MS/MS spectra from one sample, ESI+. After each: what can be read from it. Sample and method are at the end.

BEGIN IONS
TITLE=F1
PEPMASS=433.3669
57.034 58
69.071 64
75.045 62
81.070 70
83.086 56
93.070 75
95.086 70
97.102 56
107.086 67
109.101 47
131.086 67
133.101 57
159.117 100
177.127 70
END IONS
Fragments with one fitting formula: 133.101 C10H13+, 131.086 C10H11+, 109.101 C8H13+, 107.086 C8H11+, 97.102 C7H13+, 95.086 C7H11+, 93.070 C7H9+, 83.086 C6H11+, 81.070 C6H9+, 75.045 C3H7O2+, 69.071 C5H9+. RT 18.5 min.

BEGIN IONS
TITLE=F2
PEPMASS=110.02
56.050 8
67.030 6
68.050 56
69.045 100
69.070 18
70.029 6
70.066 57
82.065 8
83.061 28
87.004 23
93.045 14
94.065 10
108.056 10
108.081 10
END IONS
Fragments with one fitting formula: 70.029 C3H4NO+. RT 18.5 min.

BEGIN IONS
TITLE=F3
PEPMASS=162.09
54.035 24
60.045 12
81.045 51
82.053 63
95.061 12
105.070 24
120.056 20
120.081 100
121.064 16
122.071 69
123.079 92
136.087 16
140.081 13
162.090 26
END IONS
Fragments with one fitting formula: 122.071 C6H8N3+, 120.081 C8H10N+, 120.056 C6H6N3+, 105.070 C8H9+, 95.061 C5H7N2+, 60.045 C2H6NO+. Possible markers: 120.081 (phenylalanine immonium). RT 18.5 min.

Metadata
Species: Nostoc punctiforme
Acquired on: Q Exactive
Preparation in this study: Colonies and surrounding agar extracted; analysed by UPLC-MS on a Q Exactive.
Medium: BG11 agar (with nitrogen)
Genotype: pks2 knockout
Strain: ATCC 29133 (PCC 73102)
Extract: colony and surrounding agar
Project: Nostoc punctiforme ATCC 29133
MassIVE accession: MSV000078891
